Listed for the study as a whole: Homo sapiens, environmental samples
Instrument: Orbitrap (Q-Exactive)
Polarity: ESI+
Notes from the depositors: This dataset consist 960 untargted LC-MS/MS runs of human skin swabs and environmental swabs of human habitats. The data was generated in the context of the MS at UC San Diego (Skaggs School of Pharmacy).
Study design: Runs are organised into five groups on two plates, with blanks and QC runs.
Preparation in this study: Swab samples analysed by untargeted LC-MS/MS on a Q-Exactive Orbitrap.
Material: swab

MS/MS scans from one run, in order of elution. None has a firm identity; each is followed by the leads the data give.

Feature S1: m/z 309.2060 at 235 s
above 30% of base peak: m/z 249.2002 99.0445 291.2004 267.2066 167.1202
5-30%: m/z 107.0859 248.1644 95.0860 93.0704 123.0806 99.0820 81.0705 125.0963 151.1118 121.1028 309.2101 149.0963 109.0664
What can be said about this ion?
Tentative composition C18H29O4+.
Peak assignments: 81.0705 C6H9+; 93.0704 C7H9+; 95.0860 C7H11+; 99.0445 C5H7O2+; 107.0859 C8H11+; 123.0806 C8H11O+ loss of C10H18O3; 125.0963 C8H13O+ loss of C10H16O3; 149.0963 C10H13O+ loss of C8H16O3; 151.1118 C10H15O+ loss of C8H14O3

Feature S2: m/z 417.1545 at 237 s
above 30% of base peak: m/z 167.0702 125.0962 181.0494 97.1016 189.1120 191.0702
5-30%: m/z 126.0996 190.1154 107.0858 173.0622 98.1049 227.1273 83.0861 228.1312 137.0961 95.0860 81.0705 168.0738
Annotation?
Tentative composition C22H25O8+.
Peak assignments: 81.0705 C6H9+; 83.0861 C6H11+; 95.0860 C7H11+; 97.1016 C7H13+; 107.0858 C8H11+; 125.0962 C8H13O+; 137.0961 C9H13O+; 167.0702 C9H11O3+; 181.0494 C9H9O4+; 189.1120 C9H17O4+; 191.0702 C11H11O3+; 227.1273 C12H19O4+ loss of C10H6O4

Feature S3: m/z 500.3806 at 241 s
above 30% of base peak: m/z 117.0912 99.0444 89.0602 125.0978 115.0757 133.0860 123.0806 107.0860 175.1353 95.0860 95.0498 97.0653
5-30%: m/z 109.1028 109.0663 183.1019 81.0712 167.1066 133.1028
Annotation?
Tentative composition C24H54NO9+.
Peak assignments: 89.0602 C4H9O2+; 95.0498 C6H7O+; 95.0860 C7H11+; 97.0653 C6H9O+; 99.0444 C5H7O2+; 107.0860 C8H11+; 115.0757 C6H11O2+; 117.0912 C6H13O2+; 123.0806 C8H11O+; 133.0860 C6H13O3+; 167.1066 C10H15O2+; 175.1353 C12H17N+•; 183.1019 C10H15O3+

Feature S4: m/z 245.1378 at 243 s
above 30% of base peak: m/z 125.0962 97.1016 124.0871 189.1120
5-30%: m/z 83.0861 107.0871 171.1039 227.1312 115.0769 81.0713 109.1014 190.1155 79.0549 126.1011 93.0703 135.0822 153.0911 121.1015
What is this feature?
Mass differences fit C6H10O5 to 83.0861. By mass alone: 125.0962 C8H13O+, 124.0871 C6H10N3+, 121.1015 C9H13+, 109.1014 C8H13+, 97.1016 C7H13+, 93.0703 C7H9+, 83.0861 C6H11+, 79.0549 C6H7+.

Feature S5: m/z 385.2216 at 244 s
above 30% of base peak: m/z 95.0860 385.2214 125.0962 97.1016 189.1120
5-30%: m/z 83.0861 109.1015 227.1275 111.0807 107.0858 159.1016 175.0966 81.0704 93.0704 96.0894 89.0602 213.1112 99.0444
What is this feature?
Tentative composition C20H33O7+. Another ion of the same compound would help confirm this.
Peak assignments: 81.0704 C6H9+; 83.0861 C6H11+; 89.0602 C4H9O2+; 93.0704 C7H9+; 95.0860 C7H11+; 97.1016 C7H13+; 99.0444 C5H7O2+; 107.0858 C8H11+; 109.1015 C8H13+; 111.0807 C7H11O+; 125.0962 C8H13O+; 159.1016 C8H15O3+; 175.0966 C8H15O4+; 189.1120 C9H17O4+ loss of C11H16O3; 227.1275 C12H19O4+ loss of C8H14O3; 385.2214 precursor

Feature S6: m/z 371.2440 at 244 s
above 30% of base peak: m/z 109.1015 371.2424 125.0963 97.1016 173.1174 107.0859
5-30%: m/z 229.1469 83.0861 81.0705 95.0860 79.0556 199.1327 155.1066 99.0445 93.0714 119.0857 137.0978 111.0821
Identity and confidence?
By mass alone: 173.1174 C9H17O3+, 155.1066 C9H15O2+, 125.0963 C8H13O+, 119.0857 C9H11+, 109.1015 C8H13+, 107.0859 C8H11+, 99.0445 C5H7O2+, 97.1016 C7H13+, 95.0860 C7H11+, 83.0861 C6H11+, 81.0705 C6H9+. Candidate ion formulas, none certain: C21H31N4O2+ (73% of fragment height). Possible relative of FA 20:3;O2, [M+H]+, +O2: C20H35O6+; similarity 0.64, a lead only.

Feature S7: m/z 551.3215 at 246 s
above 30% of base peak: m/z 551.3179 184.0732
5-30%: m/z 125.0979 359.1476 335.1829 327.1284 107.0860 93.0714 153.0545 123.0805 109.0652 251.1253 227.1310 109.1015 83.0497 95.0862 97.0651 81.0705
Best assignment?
By mass alone: 153.0545 C8H9O3+, 123.0805 C8H11O+, 109.1015 C8H13+, 109.0652 C7H9O+, 107.0860 C8H11+, 97.0651 C6H9O+, 83.0497 C5H7O+, 81.0705 C6H9+.

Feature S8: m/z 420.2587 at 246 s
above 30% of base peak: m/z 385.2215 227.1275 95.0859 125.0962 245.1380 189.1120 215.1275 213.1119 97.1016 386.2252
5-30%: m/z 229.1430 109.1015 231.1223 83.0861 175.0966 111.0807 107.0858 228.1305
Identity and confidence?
Tentative composition C20H38NO8+.
Peak assignments: 83.0861 C6H11+; 95.0859 C7H11+; 97.1016 C7H13+; 107.0858 C8H11+; 109.1015 C8H13+; 111.0807 C7H11O+; 125.0962 C8H13O+; 175.0966 C8H15O4+; 189.1120 C9H17O4+; 213.1119 C11H17O4+; 215.1275 C11H19O4+; 227.1275 C12H19O4+ loss of C8H19NO4; 229.1430 C12H21O4+ loss of C8H17NO4; 231.1223 C11H19O5+ loss of C9H19NO3; 245.1380 C12H21O5+ loss of C8H17NO3; 385.2215 C20H33O7+ loss of H2O + NH3

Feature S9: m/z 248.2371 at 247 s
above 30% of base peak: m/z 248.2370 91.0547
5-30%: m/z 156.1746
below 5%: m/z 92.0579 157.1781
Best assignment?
Tentatively Benzyl-dimethyl-octylammonium, CCCCCCCC[N+](C)(C)Cc1ccccc1 (C17H30N, [M]+).
Candidates for C17H30N [M]+, with the chance of each: Benzyl-dimethyl-octylammonium, CCCCCCCC[N+](C)(C)Cc1ccccc1 (64%); other (36%)
Peak assignments: 91.0547 C7H7+ loss of C10H23N; 156.1746 C10H22N+ loss of C7H8; 248.2370 precursor

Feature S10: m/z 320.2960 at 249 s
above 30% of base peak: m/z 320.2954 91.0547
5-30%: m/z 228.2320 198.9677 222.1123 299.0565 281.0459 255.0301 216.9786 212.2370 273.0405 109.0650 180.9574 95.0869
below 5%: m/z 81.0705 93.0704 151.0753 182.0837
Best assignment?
Tentative composition C21H38NO+.

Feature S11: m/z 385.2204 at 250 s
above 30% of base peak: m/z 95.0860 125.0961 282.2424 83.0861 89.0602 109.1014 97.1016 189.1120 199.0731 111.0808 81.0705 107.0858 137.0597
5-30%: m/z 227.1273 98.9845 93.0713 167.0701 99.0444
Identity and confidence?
By mass alone: 125.0961 C8H13O+, 111.0808 C7H11O+, 109.1014 C8H13+, 107.0858 C8H11+, 99.0444 C5H7O2+, 97.1016 C7H13+, 95.0860 C7H11+, 89.0602 C4H9O2+, 83.0861 C6H11+, 81.0705 C6H9+. Possible markers: 89.0602 (polyethylene glycol unit).

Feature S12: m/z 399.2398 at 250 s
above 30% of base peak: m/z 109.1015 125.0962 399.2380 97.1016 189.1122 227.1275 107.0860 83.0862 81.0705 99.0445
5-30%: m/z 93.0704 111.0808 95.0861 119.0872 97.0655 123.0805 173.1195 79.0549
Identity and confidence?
By mass alone: 125.0962 C8H13O+, 123.0805 C8H11O+, 111.0808 C7H11O+, 109.1015 C8H13+, 107.0860 C8H11+, 99.0445 C5H7O2+, 97.1016 C7H13+, 97.0655 C6H9O+, 95.0861 C7H11+, 93.0704 C7H9+, 83.0862 C6H11+, 81.0705 C6H9+.

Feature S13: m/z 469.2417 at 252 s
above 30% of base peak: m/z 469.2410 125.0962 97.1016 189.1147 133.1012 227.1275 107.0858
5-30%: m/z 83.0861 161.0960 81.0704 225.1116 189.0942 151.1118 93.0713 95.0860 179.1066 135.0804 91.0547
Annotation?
Ion C22H38NaO9+, likely [M+Na]+ of C22H38O9; structure open. This scan alone may not settle the call.
Peak assignments: 81.0704 C6H9+; 83.0861 C6H11+; 91.0547 C7H7+; 95.0860 C7H11+; 97.1016 C7H13+; 107.0858 C8H11+; 125.0962 C8H13O+; 133.1012 C10H13+; 135.0804 C9H11O+; 151.1118 C10H15O+; 161.0960 C11H13O+; 179.1066 C11H15O2+; 225.1116 C12H17O4+; 227.1275 C12H19O4+; 469.2410 precursor

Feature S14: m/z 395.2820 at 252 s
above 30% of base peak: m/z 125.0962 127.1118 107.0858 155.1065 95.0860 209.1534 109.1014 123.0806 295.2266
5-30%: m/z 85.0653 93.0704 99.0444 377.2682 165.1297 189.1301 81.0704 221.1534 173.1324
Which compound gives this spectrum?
By mass alone: 173.1324 C13H17+, 155.1065 C9H15O2+, 127.1118 C8H15O+, 125.0962 C8H13O+, 123.0806 C8H11O+, 109.1014 C8H13+, 107.0858 C8H11+, 99.0444 C5H7O2+, 95.0860 C7H11+, 93.0704 C7H9+, 85.0653 C5H9O+, 81.0704 C6H9+. Candidate ion formulas, none certain: C20H43O5S+ (78% of fragment height); C22H40N2O2P+ (77% of fragment height).

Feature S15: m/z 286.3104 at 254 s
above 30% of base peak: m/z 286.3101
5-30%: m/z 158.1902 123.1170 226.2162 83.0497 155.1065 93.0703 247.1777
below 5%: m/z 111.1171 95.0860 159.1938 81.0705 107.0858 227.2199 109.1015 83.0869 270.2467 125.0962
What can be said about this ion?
Tentative composition C18H40NO+.
Peak assignments: 81.0705 C6H9+; 95.0860 C7H11+ loss of C11H29NO; 109.1015 C8H13+ loss of C10H27NO; 111.1171 C8H15+ loss of C10H25NO; 123.1170 C9H15+ loss of C9H25NO; 158.1902 C10H24N+ loss of C8H16O; 286.3101 precursor

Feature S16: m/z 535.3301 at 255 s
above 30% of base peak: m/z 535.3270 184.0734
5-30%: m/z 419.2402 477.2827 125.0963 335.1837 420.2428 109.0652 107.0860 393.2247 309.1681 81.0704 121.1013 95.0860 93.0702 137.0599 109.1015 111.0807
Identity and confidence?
By mass alone: 137.0599 C8H9O2+, 125.0963 C8H13O+, 121.1013 C9H13+, 111.0807 C7H11O+, 109.1015 C8H13+, 109.0652 C7H9O+, 107.0860 C8H11+, 95.0860 C7H11+, 93.0702 C7H9+, 81.0704 C6H9+.

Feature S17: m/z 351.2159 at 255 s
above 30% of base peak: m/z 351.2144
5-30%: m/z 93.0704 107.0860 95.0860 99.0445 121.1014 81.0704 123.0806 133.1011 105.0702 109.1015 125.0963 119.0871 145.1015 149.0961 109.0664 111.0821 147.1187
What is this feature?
Candidate ion formulas, none certain: C20H31O5+ (78% of fragment height). If C20H31O5+: fragment formulas: 149.0961 C10H13O+, 145.1015 C11H13+, 133.1011 C10H13+, 125.0963 C8H13O+, 123.0806 C8H11O+, 121.1014 C9H13+, 109.1015 C8H13+, 107.0860 C8H11+, 105.0702 C8H9+, 99.0445 C5H7O2+, 95.0860 C7H11+, 93.0704 C7H9+, 81.0704 C6H9+.

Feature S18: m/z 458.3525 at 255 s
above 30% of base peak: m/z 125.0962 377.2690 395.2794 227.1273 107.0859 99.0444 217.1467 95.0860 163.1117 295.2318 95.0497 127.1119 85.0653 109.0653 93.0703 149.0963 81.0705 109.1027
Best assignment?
By mass alone: 163.1117 C11H15O+, 149.0963 C10H13O+, 127.1119 C8H15O+, 125.0962 C8H13O+, 109.0653 C7H9O+, 107.0859 C8H11+, 99.0444 C5H7O2+, 95.0860 C7H11+, 95.0497 C6H7O+, 93.0703 C7H9+, 85.0653 C5H9O+, 81.0705 C6H9+.

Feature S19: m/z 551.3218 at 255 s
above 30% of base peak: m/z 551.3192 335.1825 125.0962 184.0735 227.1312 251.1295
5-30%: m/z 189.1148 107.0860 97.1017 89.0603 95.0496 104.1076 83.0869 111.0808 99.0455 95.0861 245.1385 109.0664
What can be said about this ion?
By mass alone: 125.0962 C8H13O+, 111.0808 C7H11O+, 107.0860 C8H11+, 104.1076 C5H14NO+, 97.1017 C7H13+, 95.0861 C7H11+, 95.0496 C6H7O+, 89.0603 C4H9O2+. Possible markers: 104.1076 (choline), 89.0603 (polyethylene glycol unit).

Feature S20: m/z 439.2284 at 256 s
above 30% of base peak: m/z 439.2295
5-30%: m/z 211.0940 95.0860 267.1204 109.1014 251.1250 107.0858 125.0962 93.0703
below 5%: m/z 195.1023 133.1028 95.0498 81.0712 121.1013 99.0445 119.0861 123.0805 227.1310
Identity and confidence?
Ion C21H36NaO8+, likely [M+Na]+ of C21H36O8; structure open. This scan alone may not settle the call.
Peak assignments: 93.0703 C7H9+; 95.0498 C6H7O+; 95.0860 C7H11+; 99.0445 C5H7O2+; 107.0858 C8H11+; 109.1014 C8H13+; 119.0861 C9H11+; 121.1013 C9H13+; 123.0805 C8H11O+; 125.0962 C8H13O+; 195.1023 C11H15O3+; 211.0940 C9H16NaO4+; 251.1250 C12H20NaO4+ loss of C9H16O4; 267.1204 C12H20NaO5+ loss of C9H16O3; 439.2295 precursor

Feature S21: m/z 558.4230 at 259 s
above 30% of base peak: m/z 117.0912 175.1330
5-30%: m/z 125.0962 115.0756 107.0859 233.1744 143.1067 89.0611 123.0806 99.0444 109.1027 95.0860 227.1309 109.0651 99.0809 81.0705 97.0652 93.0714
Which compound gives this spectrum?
Likely PPG (9), CC(O)COC(C)COC(C)COC(C)COC(C)COC(C)COC(C)COC(C)COC(C)CO (C27H56O10, [M+NH4]+).
Candidates for C27H56O10 [M+NH4]+, with the chance of each: PPG (9), CC(O)COC(C)COC(C)COC(C)COC(C)COC(C)COC(C)COC(C)COC(C)CO (80%); other (20%)
Peak assignments: 81.0705 C6H9+; 95.0860 C7H11+; 97.0652 C6H9O+; 99.0444 C5H7O2+; 99.0809 C6H11O+; 107.0859 C8H11+; 109.0651 C7H9O+; 115.0756 C6H11O2+; 117.0912 C6H13O2+; 123.0806 C8H11O+; 125.0962 C8H13O+; 143.1067 C8H15O2+; 175.1330 C9H19O3+; 227.1309 C15H17NO+•; 233.1744 C12H25O4+

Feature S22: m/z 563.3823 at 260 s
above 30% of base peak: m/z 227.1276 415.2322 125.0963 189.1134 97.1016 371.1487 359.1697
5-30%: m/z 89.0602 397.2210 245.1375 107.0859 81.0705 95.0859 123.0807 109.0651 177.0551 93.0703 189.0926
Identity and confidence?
By mass alone: 125.0963 C8H13O+, 123.0807 C8H11O+, 109.0651 C7H9O+, 107.0859 C8H11+, 97.1016 C7H13+, 95.0859 C7H11+, 93.0703 C7H9+, 89.0602 C4H9O2+, 81.0705 C6H9+. Possible markers: 89.0602 (polyethylene glycol unit).

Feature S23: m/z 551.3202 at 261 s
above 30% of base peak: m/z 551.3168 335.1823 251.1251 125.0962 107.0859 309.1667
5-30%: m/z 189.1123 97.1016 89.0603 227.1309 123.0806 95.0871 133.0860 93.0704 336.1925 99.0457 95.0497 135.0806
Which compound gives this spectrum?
By mass alone: 135.0806 C9H11O+, 133.0860 C6H13O3+, 125.0962 C8H13O+, 123.0806 C8H11O+, 107.0859 C8H11+, 97.1016 C7H13+, 95.0497 C6H7O+, 93.0704 C7H9+, 89.0603 C4H9O2+. Possible markers: 133.0860 (polyethylene glycol unit), 89.0603 (polyethylene glycol unit).

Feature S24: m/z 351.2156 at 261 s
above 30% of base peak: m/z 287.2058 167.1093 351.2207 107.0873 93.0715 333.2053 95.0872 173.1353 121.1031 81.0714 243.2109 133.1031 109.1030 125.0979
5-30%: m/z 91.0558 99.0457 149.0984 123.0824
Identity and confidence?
Mass differences fit H2O to 333.2053.

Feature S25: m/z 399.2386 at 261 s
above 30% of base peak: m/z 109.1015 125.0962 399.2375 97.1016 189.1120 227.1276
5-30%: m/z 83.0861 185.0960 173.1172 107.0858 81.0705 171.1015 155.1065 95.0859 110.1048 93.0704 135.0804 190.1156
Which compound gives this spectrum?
Ion C21H35O7+, likely [M+H]+ of C21H34O7; structure open.
Peak assignments: 81.0705 C6H9+; 83.0861 C6H11+; 93.0704 C7H9+; 95.0859 C7H11+; 97.1016 C7H13+; 107.0858 C8H11+; 109.1015 C8H13+; 125.0962 C8H13O+; 135.0804 C9H11O+; 155.1065 C9H15O2+; 171.1015 C9H15O3+; 173.1172 C9H17O3+; 185.0960 C13H13O+; 189.1120 C9H17O4+; 227.1276 C12H19O4+ loss of C9H16O3; 399.2375 precursor
